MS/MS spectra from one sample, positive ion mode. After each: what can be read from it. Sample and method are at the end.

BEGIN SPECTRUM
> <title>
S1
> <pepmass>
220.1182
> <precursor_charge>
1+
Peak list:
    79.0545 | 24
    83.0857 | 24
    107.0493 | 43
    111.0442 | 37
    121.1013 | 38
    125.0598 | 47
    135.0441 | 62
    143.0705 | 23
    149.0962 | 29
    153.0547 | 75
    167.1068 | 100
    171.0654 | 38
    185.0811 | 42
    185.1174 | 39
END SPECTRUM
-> C9H18NO5+; most likely C9H14O5 as [M+NH4]+. No structure assigned. Retention time: 193 s.
Peaks: 185.0811: C9H13O4+ (loss of H2O + NH3); 171.0654: C8H11O4+ (loss of CH7NO); 153.0547: C8H9O3+ (loss of CH9NO2); 143.0705: C7H11O3+ (loss of C2H7NO2); 135.0441: C8H7O2+ (loss of CH11NO3); 125.0598: C7H9O2+ (loss of C2H9NO3); 111.0442: C6H7O2+ (loss of C3H11NO3); 107.0493: C7H7O+ (loss of C2H11NO4); 83.0857: C6H11+ (loss of C3H7NO5); 79.0545: C6H7+ (loss of C3H11NO5)

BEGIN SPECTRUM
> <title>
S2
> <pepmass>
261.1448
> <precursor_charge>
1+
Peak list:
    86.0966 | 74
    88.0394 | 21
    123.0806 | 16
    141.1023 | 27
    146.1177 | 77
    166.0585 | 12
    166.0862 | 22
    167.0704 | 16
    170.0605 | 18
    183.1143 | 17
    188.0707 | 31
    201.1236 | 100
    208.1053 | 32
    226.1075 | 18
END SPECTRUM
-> Ion formula probably C11H21N2O5+. Likely class: Carboxylic acids and derivatives. Retention time: 195 s.
Candidates for C11H20N2O5 [M+H]+, with the chance of each: COC(=O)C(CC(C)C)NC(=O)C(N)CC(=O)O, p=20%; CCC(C)C(NC(=O)C(N)CC(=O)O)C(=O)OC, p=8%; CCCCC(NC(=O)C(N)CC(=O)O)C(=O)OC, p=8%; CCCC(COC(C)=O)NC(=O)C(N)CC(=O)O, p=3%; something else, p=61%
Peaks: 226.1075: C11H16NO4+ (loss of H2O + NH3); 201.1236: C9H17N2O3+ (loss of C2H4O2); 167.0704: C9H11O3+ (loss of C2H10N2O2); 166.0862: C9H12NO2+ (loss of C2H9NO3); 146.1177: C7H16NO2+ (loss of C4H5NO3); 141.1023: C7H13N2O+ (loss of C4H8O4); 88.0394: C3H6NO2+ (loss of C8H15NO3); 86.0966: C5H12N+ (loss of C6H9NO5)

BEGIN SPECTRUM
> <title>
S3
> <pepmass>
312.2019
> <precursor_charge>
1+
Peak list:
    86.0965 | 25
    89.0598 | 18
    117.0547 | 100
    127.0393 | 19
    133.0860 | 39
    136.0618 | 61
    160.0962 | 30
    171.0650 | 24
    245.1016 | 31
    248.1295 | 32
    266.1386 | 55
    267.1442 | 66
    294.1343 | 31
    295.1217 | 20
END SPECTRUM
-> Ion formula probably C13H30NO7+. A better scan would help confirm this. Retention time: 198 s.
Peaks: 267.1442: C11H23O7+ (loss of C2H7N); 171.0650: C8H11O4+ (loss of C5H19NO3); 160.0962: C7H14NO3+ (loss of C6H16O4); 127.0393: C6H7O3+ (loss of C7H23NO4); 117.0547: C5H9O3+ (loss of C8H21NO4); 89.0598: C4H9O2+

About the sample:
Source: Pseudo-nitzschia cuspidata
Instrument: Q Exactive
Treatment: jasmonic acid
Method: Q Exactive
Dataset: 220420 PcuspJA EnvMetabOrbi
